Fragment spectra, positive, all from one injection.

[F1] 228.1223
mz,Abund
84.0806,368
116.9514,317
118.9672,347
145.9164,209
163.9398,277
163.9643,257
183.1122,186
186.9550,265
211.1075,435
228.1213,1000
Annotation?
Tentative composition C11H18NO4+. This ion alone may not settle the call. Much of the strong signal is not assigned to this ion. Observed at 5.8 min.

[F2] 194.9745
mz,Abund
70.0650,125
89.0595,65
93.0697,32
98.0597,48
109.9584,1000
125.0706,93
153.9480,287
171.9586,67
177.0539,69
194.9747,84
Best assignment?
Reads as inorganic or metal-containing ion. This scan alone may not settle the call. Observed at 6.0 min.

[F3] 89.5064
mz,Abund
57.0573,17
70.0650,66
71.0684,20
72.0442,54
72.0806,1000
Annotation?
Not annotated. Observed at 5.9 min.

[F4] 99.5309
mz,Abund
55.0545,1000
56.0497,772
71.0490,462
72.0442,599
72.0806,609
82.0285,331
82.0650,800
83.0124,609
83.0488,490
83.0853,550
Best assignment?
Unassigned. Observed at 5.8 min.

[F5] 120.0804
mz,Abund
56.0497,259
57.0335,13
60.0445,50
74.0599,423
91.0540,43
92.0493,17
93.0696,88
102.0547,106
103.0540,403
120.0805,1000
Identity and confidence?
Composition C8H10N+; not identified further. Observed at 6.1 min.
Peak assignments: m/z 120.0805 C8H10N+ precursor | m/z 103.0540 C8H7+ (loss of NH3) | m/z 93.0696 C7H9+ (loss of HCN) | m/z 91.0540 C7H7+ (loss of CH3N) | m/z 56.0497 C3H6N+ (loss of C5H4)

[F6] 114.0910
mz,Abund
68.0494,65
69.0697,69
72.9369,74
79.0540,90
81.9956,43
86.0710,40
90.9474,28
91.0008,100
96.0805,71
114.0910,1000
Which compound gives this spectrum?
C6H12NO+; most likely C6H11NO as [M+H]+. No structure assigned. Observed at 5.9 min.
Peak assignments: m/z 114.0910 C6H12NO+ precursor | m/z 96.0805 C6H10N+ (loss of H2O) | m/z 79.0540 C6H7+ (loss of H2O + NH3) | m/z 69.0697 C5H9+ (loss of CH3NO) | m/z 68.0494 C4H6N+ (loss of C2H6O)
Possible structures (probability): Caprolactam, OC1=NCCCCC1 as [M+H]+ 33% | Aminocaproic acid, NCCCCCC(=O)O as [M+H-H2O]+ 4% | other 63%

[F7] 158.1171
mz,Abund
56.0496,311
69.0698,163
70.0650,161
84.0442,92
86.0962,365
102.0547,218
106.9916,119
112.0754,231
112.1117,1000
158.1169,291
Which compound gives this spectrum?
C8H16NO2+; most likely C8H15NO2 as [M+H]+. No structure assigned. Observed at 6.0 min.
Peak assignments: m/z 158.1169 C8H16NO2+ precursor | m/z 112.1117 C7H14N+ (loss of CH2O2) | m/z 112.0754 C6H10NO+ (loss of C2H6O) | m/z 102.0547 C4H8NO2+ (loss of C4H8) | m/z 86.0962 C5H12N+ (loss of C3H4O2) | m/z 84.0442 C4H6NO+ (loss of C4H10O) | m/z 70.0650 C4H8N+ (loss of C4H8O2) | m/z 69.0698 C5H9+ (loss of C3H7NO2) | m/z 56.0496 C3H6N+ (loss of C5H10O2)
Possible structures for C8H15NO2 [M+H]+ (probability): 2-(ethenylamino)-4-methylpentanoic acid, C=CNC(CC(C)C)C(=O)O 13% | 2-methyl-4-(2-methylpropyl)-1,3-oxazolidin-5-one, CC(C)CC1NC(C)OC1=O 4% | other 83%

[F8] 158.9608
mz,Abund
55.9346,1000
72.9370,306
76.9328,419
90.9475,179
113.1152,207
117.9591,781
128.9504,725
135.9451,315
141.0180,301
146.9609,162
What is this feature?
Reads as inorganic or metal-containing ion. Observed at 6.0 min.

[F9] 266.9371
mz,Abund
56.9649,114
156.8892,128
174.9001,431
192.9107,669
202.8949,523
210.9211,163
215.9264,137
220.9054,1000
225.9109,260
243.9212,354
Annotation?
Reads as inorganic or metal-containing ion. Observed at 5.9 min.

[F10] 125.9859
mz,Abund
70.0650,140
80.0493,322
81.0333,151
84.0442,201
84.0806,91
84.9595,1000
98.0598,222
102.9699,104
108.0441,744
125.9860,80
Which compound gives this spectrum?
No annotation. Observed at 6.0 min.

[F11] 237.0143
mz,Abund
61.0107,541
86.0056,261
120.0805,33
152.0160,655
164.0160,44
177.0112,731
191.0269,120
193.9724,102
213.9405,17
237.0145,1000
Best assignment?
[M+H]+ of C10H8N2OS2; best candidate, uncertain: 2-(4,5-dihydro-1,3-thiazol-2-yl)-1,3-benzothiazol-6-ol, Oc1ccc2nc(C3=NCCS3)sc2c1. Class: Benzothiazoles. Observed at 5.8 min.
Peak assignments: m/z 237.0145 C10H9N2OS2+ precursor | m/z 191.0269 C9H7N2OS+ (loss of CH2S) | m/z 177.0112 C8H5N2OS+ (loss of C2H4S) | m/z 164.0160 C8H6NOS+ (loss of C2H3NS) | m/z 152.0160 C7H6NOS+ (loss of C3H3NS) | m/z 86.0056 C3H4NS+ (loss of C7H5NOS) | m/z 61.0107 C2H5S+ (loss of C8H4N2OS)
Possible structures for C10H8N2OS2 [M+H]+ (probability): 2-(4,5-dihydro-1,3-thiazol-2-yl)-1,3-benzothiazol-6-ol, Oc1ccc2nc(C3=NCCS3)sc2c1 51% | 2-(4,5-dihydro-1,3-thiazol-2-yl)-1,2-benzothiazol-3-one, O=c1c2ccccc2sn1C1=NCCS1 4% | 2-(4,5-dihydro-1,3-thiazol-2-yl)-1,3-benzothiazol-4-ol, Oc1cccc2sc(C3=NCCS3)nc12 4% | other 41%

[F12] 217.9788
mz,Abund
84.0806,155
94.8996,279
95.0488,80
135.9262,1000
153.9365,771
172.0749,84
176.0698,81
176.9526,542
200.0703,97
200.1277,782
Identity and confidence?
Reads as inorganic or metal-containing ion. This scan alone may not settle the call. Observed at 5.8 min.

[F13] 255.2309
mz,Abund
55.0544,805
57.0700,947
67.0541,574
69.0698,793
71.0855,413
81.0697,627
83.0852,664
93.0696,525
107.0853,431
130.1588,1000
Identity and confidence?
By mass alone: 83.0852 C6H11+, 81.0697 C6H9+, 71.0855 C5H11+, 69.0698 C5H9+, 67.0541 C5H7+, 57.0700 C4H9+, 55.0544 C4H7+. Observed at 5.9 min.

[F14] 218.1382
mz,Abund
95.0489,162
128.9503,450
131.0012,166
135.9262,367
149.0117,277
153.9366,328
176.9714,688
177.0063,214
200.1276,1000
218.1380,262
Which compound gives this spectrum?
Composition C10H20NO4+; not identified further. This scan alone may not settle the call. Much of the strong signal is not assigned to this ion. Observed at 6.1 min.

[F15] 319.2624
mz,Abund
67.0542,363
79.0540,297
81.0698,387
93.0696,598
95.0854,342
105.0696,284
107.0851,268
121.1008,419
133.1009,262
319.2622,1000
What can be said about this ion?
A weak lead: FA 20:3;O methyl ester, C21H36O3, [M+H-H2O]+. Observed at 6.1 min.
Peak assignments: m/z 319.2622 C21H35O2+ precursor | m/z 133.1009 C10H13+ (loss of C11H22O2) | m/z 121.1008 C9H13+ (loss of C12H22O2) | m/z 107.0851 C8H11+ | m/z 105.0696 C8H9+ | m/z 95.0854 C7H11+ | m/z 93.0696 C7H9+ | m/z 81.0698 C6H9+ | m/z 79.0540 C6H7+ | m/z 67.0542 C5H7+

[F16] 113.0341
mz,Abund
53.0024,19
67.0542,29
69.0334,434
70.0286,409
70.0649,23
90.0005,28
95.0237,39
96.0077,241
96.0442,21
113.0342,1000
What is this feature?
Composition C4H5N2O2+; not identified further. Class: Diazines. Observed at 6.0 min.
Peak assignments: m/z 113.0342 C4H5N2O2+ precursor | m/z 96.0077 C4H2NO2+ (loss of NH3) | m/z 95.0237 C4H3N2O+ (loss of H2O) | m/z 70.0286 C3H4NO+ (loss of HNCO) | m/z 53.0024 C3HO+ (loss of CH4N2O)

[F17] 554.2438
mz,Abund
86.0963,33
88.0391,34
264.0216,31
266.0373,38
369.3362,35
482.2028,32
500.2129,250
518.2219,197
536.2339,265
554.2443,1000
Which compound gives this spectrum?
Precursor loses H2O to 536.2339, 2 H2O to 518.2219, 3 H2O to 500.2129. By mass alone: 88.0391 C3H6NO2+, 86.0963 C5H12N+. Observed at 5.8 min.

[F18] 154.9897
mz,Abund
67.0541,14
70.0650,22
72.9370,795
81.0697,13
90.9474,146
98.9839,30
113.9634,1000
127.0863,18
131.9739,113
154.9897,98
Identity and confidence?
Reads as inorganic or metal-containing ion. Observed at 6.0 min.

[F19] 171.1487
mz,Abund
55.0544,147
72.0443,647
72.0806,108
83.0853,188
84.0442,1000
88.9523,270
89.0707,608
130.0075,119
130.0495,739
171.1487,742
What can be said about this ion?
Tentatively 3-Cyclohexyl-1,1-dimethylurea, CN(C)C(=O)NC1CCCCC1 or a related isomer (C9H18N2O, [M+H]+). Observed at 6.0 min.
Peak assignments: m/z 171.1487 C9H19N2O+ precursor | m/z 89.0707 C3H9N2O+ (loss of C6H10) | m/z 84.0442 C4H6NO+ (loss of C5H13N) | m/z 83.0853 C6H11+ (loss of C3H8N2O) | m/z 72.0806 C4H10N+ (loss of C5H9NO) | m/z 72.0443 C3H6NO+ (loss of C6H13N) | m/z 55.0544 C4H7+ (loss of C5H12N2O)
Possible structures for C9H18N2O [M+H]+ (probability): 3-Cyclohexyl-1,1-dimethylurea, CN(C)C(=O)NC1CCCCC1 39% | other 61%

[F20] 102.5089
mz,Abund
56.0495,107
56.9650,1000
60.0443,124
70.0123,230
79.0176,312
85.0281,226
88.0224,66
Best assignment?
No confident match or formula. Observed at 5.9 min.

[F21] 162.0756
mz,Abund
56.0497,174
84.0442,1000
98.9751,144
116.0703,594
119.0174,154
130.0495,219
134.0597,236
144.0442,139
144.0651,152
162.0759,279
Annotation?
Tentatively Glutamic acid gamma methyl ester, COC(=O)CCC(N)C(=O)O or a related isomer (C6H11NO4, [M+H]+). Class: Carboxylic acids and derivatives. Observed at 6.0 min.
Peak assignments: m/z 162.0759 C6H12NO4+ precursor | m/z 144.0651 C6H10NO3+ (loss of H2O) | m/z 130.0495 C5H8NO3+ (loss of CH4O) | m/z 116.0703 C5H10NO2+ (loss of CH2O2) | m/z 84.0442 C4H6NO+ (loss of C2H6O3) | m/z 56.0497 C3H6N+ (loss of C3H6O4)
Possible structures for C6H11NO4 [M+H]+ (probability): Glutamic acid gamma methyl ester, COC(=O)CCC(N)C(=O)O 34% | Aminoadipate, NC(CCCC(=O)O)C(=O)O 4% | methyl glutamate, COC(=O)C(N)CCC(=O)O 3% | other 59%

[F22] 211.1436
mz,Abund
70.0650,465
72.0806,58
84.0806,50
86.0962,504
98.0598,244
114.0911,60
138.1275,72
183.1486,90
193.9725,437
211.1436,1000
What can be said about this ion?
Likely Cyclo(proline-leucine), CC(C)CC1NC(=O)C2CCCN2C1=O or a close isomer (C11H18N2O2, [M+H]+). Class: Carboxylic acids and derivatives. Observed at 5.8 min.
Peak assignments: m/z 211.1436 C11H19N2O2+ precursor | m/z 183.1486 C10H19N2O+ (loss of CO) | m/z 138.1275 C9H16N+ (loss of C2H3NO2) | m/z 114.0911 C6H12NO+ (loss of C5H7NO) | m/z 98.0598 C5H8NO+ (loss of C6H11NO) | m/z 86.0962 C5H12N+ (loss of C6H7NO2) | m/z 84.0806 C5H10N+ (loss of C6H9NO2) | m/z 72.0806 C4H10N+ (loss of C7H9NO2) | m/z 70.0650 C4H8N+ (loss of C7H11NO2)
Possible structures for C11H18N2O2 [M+H]+ (probability): Cyclo(proline-leucine), CC(C)CC1NC(=O)C2CCCN2C1=O 48% | other 52%

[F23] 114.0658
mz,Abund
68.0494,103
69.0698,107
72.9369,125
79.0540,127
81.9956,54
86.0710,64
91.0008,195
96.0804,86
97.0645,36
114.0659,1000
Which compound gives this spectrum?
Composition C4H8N3O+; not identified further. This scan alone may not settle the call. Observed at 5.9 min.

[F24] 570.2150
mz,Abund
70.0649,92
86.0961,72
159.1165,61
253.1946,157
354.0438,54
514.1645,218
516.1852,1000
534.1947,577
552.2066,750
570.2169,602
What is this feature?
Precursor loses 2 H2O to 534.1947. By mass alone: 159.1165 C12H15+, 86.0961 C5H12N+, 70.0649 C4H8N+. Observed at 5.9 min.

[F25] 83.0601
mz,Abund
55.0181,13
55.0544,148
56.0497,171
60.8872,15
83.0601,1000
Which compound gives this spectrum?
C4H7N2+; most likely C4H6N2 as [M+H]+. No structure assigned. This scan alone may not settle the call. Observed at 5.9 min.
Peak assignments: m/z 83.0601 C4H7N2+ precursor | m/z 56.0497 C3H6N+ (loss of HCN)
Possible structures for C4H6N2 [M+H]+ (probability): Fomepizole, Cc1cn[nH]c1 24% | 2-Methylimidazole, Cc1ncc[nH]1 5% | 1-diazo-2-methylcyclopropane, CC1CC1=[N+]=[N-] 3% | other 68%

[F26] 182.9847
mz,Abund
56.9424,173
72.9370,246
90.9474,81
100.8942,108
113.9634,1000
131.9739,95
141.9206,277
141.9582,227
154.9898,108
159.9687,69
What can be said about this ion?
Reads as inorganic or metal-containing ion. Observed at 5.8 min.

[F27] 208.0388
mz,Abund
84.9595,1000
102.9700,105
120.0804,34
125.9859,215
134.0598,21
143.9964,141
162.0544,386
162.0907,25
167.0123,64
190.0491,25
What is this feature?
Probably not a sample metabolite as such: calcium adduct ion, CaC7H10N3O2+. Observed at 6.0 min.

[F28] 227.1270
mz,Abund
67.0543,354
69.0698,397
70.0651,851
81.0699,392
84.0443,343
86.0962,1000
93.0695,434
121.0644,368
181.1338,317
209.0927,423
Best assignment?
Precursor loses C6H10O4 to 81.0699. By mass alone: 121.0644 C8H9O+, 93.0695 C7H9+, 86.0962 C5H12N+, 81.0699 C6H9+, 70.0651 C4H8N+, 69.0698 C5H9+, 67.0543 C5H7+. Possible markers: 86.0962 (leucine or isoleucine immonium), 70.0651 (proline immonium). Observed at 5.9 min.

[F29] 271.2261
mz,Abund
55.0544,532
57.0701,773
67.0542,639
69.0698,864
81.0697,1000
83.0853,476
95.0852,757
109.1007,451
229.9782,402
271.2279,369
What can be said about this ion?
By mass alone: 109.1007 C8H13+, 95.0852 C7H11+, 83.0853 C6H11+, 81.0697 C6H9+, 69.0698 C5H9+, 67.0542 C5H7+, 57.0701 C4H9+, 55.0544 C4H7+. Observed at 6.2 min.

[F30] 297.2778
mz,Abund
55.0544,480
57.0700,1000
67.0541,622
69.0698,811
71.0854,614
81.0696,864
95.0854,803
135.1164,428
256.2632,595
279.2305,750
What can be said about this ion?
By mass alone: 95.0854 C7H11+, 81.0696 C6H9+, 71.0854 C5H11+, 69.0698 C5H9+, 67.0541 C5H7+, 57.0700 C4H9+, 55.0544 C4H7+. Observed at 5.8 min.

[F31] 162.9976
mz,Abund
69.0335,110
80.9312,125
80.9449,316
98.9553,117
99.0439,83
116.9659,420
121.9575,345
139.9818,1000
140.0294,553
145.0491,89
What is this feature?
Reads as inorganic or metal-containing ion. This scan alone may not settle the call. Observed at 6.1 min.

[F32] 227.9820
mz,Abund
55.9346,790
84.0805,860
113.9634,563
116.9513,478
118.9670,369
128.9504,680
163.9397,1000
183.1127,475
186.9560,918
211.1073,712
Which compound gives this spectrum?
Reads as inorganic or metal-containing ion. Observed at 5.9 min.

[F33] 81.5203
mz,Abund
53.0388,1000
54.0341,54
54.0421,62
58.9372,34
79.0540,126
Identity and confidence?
Unassigned. Observed at 5.8 min.

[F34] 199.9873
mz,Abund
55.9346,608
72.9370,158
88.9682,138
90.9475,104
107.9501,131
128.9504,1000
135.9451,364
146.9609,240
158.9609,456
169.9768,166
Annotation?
Reads as inorganic or metal-containing ion. Observed at 6.1 min.

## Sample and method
Source: Mus musculus
Acquired on: Q Exactive
Preparation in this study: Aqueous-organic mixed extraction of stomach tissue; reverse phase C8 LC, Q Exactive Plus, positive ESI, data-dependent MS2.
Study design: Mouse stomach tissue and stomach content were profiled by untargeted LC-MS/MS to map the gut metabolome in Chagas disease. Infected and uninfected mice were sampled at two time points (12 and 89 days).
Sample metadata: stomach position: left; health: uninfected; material: stomach tissue; method: C8 reverse phase, positive ESI, Q Exactive Plus, ddMS2; time: 12 days
Dataset: Mice GIMap Stomach Positive
MassIVE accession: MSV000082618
